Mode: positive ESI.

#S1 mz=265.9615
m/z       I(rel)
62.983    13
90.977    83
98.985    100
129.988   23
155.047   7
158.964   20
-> Likely inorganic or metal-containing ion. Retention 711 s.

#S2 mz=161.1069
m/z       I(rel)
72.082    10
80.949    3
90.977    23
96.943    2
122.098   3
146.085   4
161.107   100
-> Tentative composition C10H13N2+. Retention 712 s.

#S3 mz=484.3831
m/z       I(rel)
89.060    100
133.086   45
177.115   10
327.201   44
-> Likely formula C24H50O8 ([M+NH4]+, ion C24H54NO8+). Class: Organooxygen compounds. Retention 719 s.
Structure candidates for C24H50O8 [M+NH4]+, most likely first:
  CCCCCCCCC(C)OCCOCCOCCOCCOCCOCCOCCO (in silico), p=0.07
  CCCCCCCCCCOCCOCCOCCOCCOCCOCCOCCO, p=0.05
  CCCCCCC(CCC)OCCOCCOCCOCCOCCOCCOCCO, p=0.05
  CCCCCC(CCCC)OCCOCCOCCOCCOCCOCCOCCO, p=0.04
  CCCCCCCC(CC)OCCOCCOCCOCCOCCOCCOCCO (in silico), p=0.03
  something else, p=0.76

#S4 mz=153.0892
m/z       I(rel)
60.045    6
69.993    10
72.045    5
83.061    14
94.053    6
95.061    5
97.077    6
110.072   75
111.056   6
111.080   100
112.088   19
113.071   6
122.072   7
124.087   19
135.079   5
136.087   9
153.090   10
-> Losses from the precursor: C2H2O to 111.080. By mass alone: 113.071 C5H9N2O+, 111.056 C5H7N2O+, 97.077 C5H9N2+, 83.061 C4H7N2+, 60.045 C2H6NO+. No confident formula. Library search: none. Retention 722 s.

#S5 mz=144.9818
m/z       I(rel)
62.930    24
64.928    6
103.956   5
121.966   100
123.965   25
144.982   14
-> Likely inorganic or metal-containing ion. Retention 718 s.

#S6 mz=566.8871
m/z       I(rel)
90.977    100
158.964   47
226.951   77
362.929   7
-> Likely inorganic or metal-containing ion. Retention 710 s.

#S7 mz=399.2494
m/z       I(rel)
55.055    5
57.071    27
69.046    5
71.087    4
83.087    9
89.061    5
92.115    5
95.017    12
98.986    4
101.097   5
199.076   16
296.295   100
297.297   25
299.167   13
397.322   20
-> Main product ions: 83.087 C6H11+, 57.071 C4H9+. Ion formula C18H40O7P+; adduct and structure open. Retention 719 s.

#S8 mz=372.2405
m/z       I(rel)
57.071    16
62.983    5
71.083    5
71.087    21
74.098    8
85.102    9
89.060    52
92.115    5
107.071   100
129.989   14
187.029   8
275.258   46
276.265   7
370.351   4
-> Tentatively 2-(2-dodecoxyethoxy)ethyl hydrogen sulfate, CCCCCCCCCCCCOCCOCCOS(=O)(=O)O or a related isomer (C16H34O6S, [M+NH4]+). Class: Organic sulfuric acids and derivatives. Retention 718 s.
Structure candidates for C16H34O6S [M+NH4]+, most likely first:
  2-(2-dodecoxyethoxy)ethyl hydrogen sulfate, CCCCCCCCCCCCOCCOCCOS(=O)(=O)O, p=0.62
  something else, p=0.38

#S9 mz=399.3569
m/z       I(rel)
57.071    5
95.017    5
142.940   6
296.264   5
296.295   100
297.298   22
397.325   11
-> Fragments: 296.295 C19H38NO+, 57.071 C4H9+. Tentatively pendecamaine, CCCCCCCCCCCCCCCC(=O)NCCC[N+](C)(C)CC(=O)[O-] or a related isomer (C23H46N2O3, [M+H]+). Class: Carboxylic acids and derivatives. Retention 718 s.
Structure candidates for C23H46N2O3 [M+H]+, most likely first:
  pendecamaine, CCCCCCCCCCCCCCCC(=O)NCCC[N+](C)(C)CC(=O)[O-], p=0.68
  something else, p=0.32

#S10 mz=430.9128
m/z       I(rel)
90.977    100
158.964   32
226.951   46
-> Likely inorganic or metal-containing ion. Retention 713 s.

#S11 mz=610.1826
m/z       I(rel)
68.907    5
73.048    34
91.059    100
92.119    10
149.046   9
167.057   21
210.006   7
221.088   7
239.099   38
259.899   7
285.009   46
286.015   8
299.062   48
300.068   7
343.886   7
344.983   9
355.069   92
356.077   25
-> Likely siloxane background ion. Retention 719 s.

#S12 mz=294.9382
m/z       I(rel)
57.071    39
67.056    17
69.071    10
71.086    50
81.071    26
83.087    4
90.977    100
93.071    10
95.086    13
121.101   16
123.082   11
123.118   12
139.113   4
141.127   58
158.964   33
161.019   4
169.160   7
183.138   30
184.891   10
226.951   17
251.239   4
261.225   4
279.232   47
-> Likely inorganic or metal-containing ion. A better scan would help confirm this. Retention 711 s.

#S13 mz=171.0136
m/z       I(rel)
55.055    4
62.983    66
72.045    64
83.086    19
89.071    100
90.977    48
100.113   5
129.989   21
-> No confident formula. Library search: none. Retention 712 s.

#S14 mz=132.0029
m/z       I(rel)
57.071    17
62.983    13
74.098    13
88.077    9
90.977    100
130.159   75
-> No confident formula. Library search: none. Retention 717 s.

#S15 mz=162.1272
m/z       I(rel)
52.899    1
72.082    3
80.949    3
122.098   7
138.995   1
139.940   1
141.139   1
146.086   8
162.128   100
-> By mass alone: 72.082 C4H10N+. No confident formula. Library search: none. Retention 712 s.

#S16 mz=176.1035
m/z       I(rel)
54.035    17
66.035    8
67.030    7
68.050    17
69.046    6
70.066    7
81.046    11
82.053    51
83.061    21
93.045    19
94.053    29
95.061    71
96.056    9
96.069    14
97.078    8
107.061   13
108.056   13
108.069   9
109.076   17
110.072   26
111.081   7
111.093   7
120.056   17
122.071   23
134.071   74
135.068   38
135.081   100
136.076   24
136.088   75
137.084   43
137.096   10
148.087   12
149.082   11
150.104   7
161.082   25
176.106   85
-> Tentative composition C9H15NNaO+. This ion alone may not settle the call. Retention 721 s.

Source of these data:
Species named by the depositors: Law enforcement seizures, Powder
Extract: methanol
Material: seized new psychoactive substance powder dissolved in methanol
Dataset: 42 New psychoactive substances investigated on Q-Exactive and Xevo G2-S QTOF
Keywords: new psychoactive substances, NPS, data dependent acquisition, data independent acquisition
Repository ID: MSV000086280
